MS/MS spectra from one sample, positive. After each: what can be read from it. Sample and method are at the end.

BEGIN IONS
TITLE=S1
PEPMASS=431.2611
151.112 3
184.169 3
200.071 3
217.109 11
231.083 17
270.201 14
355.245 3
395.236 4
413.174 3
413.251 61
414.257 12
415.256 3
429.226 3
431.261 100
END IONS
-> Likely formula C20H40O8 ([M+Na]+, ion C20H40NaO8+). A better scan would help confirm this. Confidence 0.91. Retention 3.9 min.
Peaks:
  431.261 = precursor
  413.251 = C20H38NaO7+
  217.109 = C10H17O5+
  151.112 = C10H15O+

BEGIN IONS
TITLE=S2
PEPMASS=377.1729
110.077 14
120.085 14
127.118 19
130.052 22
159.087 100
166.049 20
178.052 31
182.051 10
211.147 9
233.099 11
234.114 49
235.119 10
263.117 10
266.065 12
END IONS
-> Likely formula C16H28N2O6S ([M+H]+, ion C16H29N2O6S+). Class: Carboxylic acids and derivatives. A better scan would help confirm this. Confidence 0.89. Retention 3.5 min.
Ranked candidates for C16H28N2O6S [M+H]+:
  15% CCCCCC(=O)CCSCC(NC(=O)CCC(N)C(=O)O)C(=O)O (in silico)
  85% something else
Peaks:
  234.114 = C13H16NO3+
  233.099 = C14H17OS+
  211.147 = C11H19N2O2+
  182.051 = C5H12NO4S+
  178.052 = C9H8NO3+
  130.052 = C5H8NO3+
  120.085 = C5H14NS+

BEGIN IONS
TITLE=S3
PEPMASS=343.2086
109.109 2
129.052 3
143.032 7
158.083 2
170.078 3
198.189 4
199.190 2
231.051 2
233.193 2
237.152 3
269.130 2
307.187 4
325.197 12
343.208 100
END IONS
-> Tentative composition C16H32NaO6+. Retention 3.7 min.

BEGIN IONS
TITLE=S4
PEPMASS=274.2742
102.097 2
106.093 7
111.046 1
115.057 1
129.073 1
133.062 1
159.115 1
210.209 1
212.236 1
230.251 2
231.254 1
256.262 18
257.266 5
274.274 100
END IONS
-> Ion formula C16H36NO2+; adduct and structure open. A better scan would help confirm this. Retention 4.9 min.

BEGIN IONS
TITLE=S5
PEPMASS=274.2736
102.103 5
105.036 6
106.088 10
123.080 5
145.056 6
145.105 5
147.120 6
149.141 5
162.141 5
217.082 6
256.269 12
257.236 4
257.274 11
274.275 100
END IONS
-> Tentative composition C16H36NO2+. Retention 5.0 min.

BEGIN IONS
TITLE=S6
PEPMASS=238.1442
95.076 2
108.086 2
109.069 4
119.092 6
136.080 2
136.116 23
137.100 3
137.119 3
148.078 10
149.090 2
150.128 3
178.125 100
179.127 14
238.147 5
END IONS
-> Likely formula C13H19NO3 ([M+H]+, ion C13H20NO3+). A better scan would help confirm this. Confidence 0.81. Retention 4.6 min.
Peaks:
  238.147 = precursor
  178.125 = C11H16NO+

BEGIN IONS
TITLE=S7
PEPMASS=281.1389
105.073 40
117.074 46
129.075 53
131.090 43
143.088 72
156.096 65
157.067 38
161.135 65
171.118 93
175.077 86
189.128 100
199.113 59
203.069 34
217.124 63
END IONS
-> Ion formula C15H21O5+; adduct and structure open. A better scan would help confirm this. Retention 4.2 min.

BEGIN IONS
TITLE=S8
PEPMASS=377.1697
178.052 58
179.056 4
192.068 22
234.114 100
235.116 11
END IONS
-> Likely formula C19H24N2O6 ([M+H]+, ion C19H25N2O6+). Class: Carboxylic acids and derivatives. Confidence 0.84. Retention 3.5 min.
Ranked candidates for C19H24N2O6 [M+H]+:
  18% CC(C)CC(C(=O)N1CCCC1C(=O)O)N1Cc2c(O)cc(O)cc2C1=O (in silico)
  82% something else
Peaks:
  234.114 = C13H16NO3+
  192.068 = C10H10NO3+
  178.052 = C9H8NO3+

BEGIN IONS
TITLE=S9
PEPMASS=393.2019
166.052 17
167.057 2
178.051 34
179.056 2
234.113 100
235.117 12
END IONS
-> Tentative composition C20H29N2O6+. Confidence 0.66. Retention 3.8 min.
Peaks:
  234.113 = C13H16NO3+
  178.051 = C9H8NO3+
  166.052 = C8H8NO3+

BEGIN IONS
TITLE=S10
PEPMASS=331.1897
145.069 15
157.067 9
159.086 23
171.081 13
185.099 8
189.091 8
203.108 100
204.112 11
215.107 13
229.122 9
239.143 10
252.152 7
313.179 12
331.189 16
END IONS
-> [M+H]+ of C20H26O4; probably 15-Hydroxy-7-oxodehydroabietic acid, CC(C)(O)c1ccc2c(c1)C(=O)CC1C(C)(C(=O)O)CCCC21C or a near isomer. Class: Prenol lipids. Confidence 0.70. Retention 4.6 min.
Ranked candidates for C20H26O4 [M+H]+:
  31% 15-Hydroxy-7-oxodehydroabietic acid, CC(C)(O)c1ccc2c(c1)C(=O)CC1C(C)(C(=O)O)CCCC21C
  69% something else
Peaks:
  331.189 = precursor
  239.143 = C17H19O+
  229.122 = C15H17O2+
  215.107 = C14H15O2+
  203.108 = C13H15O2+
  189.091 = C12H13O2+
  171.081 = C12H11O+
  157.067 = C11H9O+

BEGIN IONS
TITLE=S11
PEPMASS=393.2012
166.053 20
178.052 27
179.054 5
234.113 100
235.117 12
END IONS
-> Tentative composition C20H29N2O6+. Confidence 0.66. Retention 3.8 min.
Peaks:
  234.113 = C13H16NO3+
  178.052 = C9H8NO3+
  166.053 = C11H6N2+•

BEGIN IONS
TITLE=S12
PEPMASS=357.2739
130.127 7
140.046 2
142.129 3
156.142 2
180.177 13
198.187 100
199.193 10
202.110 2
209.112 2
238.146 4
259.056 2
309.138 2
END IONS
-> Likely formula C19H36N2O4 ([M+H]+, ion C19H37N2O4+). Class: Carboxylic acids and derivatives. Confidence 0.87. Retention 4.2 min.
Peaks:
  198.187 = C12H24NO+
  180.177 = C12H22N+

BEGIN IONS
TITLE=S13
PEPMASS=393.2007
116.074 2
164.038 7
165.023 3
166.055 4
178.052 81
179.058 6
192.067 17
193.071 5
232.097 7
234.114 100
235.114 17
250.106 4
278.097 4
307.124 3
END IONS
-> Tentative composition C20H29N2O6+. Confidence 0.66. Retention 4.0 min.
Peaks:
  235.114 = C17H15O+
  234.114 = C13H16NO3+
  232.097 = C13H14NO3+
  192.067 = C10H10NO3+
  178.052 = C9H8NO3+

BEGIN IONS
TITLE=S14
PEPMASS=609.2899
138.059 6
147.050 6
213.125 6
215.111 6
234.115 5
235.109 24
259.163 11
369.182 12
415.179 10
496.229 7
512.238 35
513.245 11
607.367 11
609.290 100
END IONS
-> Likely formula C30H42N4O8 ([M+Na]+, ion C30H42N4NaO8+). A better scan would help confirm this. Confidence 0.89. Retention 4.0 min.
Peaks:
  609.290 = precursor
  513.245 = C25H36N3NaO7+•
  512.238 = C25H35N3NaO7+
  496.229 = C24H33N4NaO6+•
  259.163 = C10H24N2NaO4+
  234.115 = C13H16NO3+

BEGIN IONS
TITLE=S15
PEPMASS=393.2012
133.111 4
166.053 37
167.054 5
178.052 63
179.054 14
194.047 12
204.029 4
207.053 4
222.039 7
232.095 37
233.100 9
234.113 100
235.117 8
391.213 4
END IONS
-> Likely formula C20H28N2O6 ([M+H]+, ion C20H29N2O6+). Confidence 0.77. Retention 3.9 min.
Peaks:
  234.113 = C13H16NO3+
  222.039 = C10H8NO5+
  204.029 = C10H6NO4+
  194.047 = C9H8NO4+
  178.052 = C9H8NO3+
  166.053 = C11H6N2+•

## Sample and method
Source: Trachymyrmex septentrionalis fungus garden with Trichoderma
Acquired on: impact
Treatment: Trichoderma sp. JKS1884
Extract: dichloromethane-methanol 2:1
Material: fungus garden
Study: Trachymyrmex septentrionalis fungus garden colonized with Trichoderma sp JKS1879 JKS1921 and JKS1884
